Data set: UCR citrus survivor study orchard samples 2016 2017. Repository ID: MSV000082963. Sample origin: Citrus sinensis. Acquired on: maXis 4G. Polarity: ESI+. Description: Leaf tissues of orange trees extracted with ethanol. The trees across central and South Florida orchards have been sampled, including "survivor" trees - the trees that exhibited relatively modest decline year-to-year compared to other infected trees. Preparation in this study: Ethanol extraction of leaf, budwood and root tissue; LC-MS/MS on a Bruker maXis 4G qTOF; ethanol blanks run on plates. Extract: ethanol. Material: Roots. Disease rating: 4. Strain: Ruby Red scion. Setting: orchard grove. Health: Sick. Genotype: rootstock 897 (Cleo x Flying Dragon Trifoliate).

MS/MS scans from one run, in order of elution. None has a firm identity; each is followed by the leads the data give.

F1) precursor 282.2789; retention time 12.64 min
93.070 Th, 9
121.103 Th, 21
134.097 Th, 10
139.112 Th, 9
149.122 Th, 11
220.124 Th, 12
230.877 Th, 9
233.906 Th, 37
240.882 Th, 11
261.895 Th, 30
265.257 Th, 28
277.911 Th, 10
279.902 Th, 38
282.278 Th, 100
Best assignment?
Composition C18H36NO+; not identified further. This scan alone may not settle the call. Some main peaks are unassigned, so the spectrum may be mixed.

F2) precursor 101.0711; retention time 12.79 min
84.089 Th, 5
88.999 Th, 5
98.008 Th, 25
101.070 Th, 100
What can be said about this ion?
Best ion formula, uncertain: C4H9N2O+. This scan alone may not settle the call.

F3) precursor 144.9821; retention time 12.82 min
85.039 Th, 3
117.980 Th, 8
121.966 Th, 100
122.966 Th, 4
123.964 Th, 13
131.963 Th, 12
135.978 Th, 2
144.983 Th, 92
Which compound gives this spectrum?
Likely inorganic or metal-containing ion. Confidence 0.80.

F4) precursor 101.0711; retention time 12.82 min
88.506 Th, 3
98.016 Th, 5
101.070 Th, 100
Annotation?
Best ion formula, uncertain: C4H9N2O+. This scan alone may not settle the call.

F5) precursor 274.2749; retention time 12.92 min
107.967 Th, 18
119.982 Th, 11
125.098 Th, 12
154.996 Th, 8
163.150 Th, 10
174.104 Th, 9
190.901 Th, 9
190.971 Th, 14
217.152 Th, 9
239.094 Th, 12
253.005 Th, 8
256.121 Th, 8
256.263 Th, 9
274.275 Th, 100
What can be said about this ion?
Best ion formula, uncertain: C16H36NO2+. This scan alone may not settle the call.

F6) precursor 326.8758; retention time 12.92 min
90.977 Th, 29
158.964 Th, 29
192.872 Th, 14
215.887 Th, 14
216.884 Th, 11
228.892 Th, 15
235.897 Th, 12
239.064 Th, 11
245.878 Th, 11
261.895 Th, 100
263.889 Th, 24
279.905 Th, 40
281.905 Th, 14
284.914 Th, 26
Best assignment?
Likely inorganic or metal-containing ion. Confidence 0.65.

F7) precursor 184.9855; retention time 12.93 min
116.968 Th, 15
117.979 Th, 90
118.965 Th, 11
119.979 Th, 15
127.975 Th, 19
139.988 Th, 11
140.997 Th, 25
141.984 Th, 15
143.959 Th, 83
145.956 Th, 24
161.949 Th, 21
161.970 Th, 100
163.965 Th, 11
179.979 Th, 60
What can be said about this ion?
Likely inorganic or metal-containing ion. Confidence 0.80.

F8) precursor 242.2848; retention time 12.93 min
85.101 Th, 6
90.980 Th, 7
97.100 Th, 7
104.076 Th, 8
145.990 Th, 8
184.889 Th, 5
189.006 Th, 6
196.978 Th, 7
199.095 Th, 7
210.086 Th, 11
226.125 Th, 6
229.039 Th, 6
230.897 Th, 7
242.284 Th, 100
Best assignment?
Best ion formula, uncertain: C16H36N+. This scan alone may not settle the call.
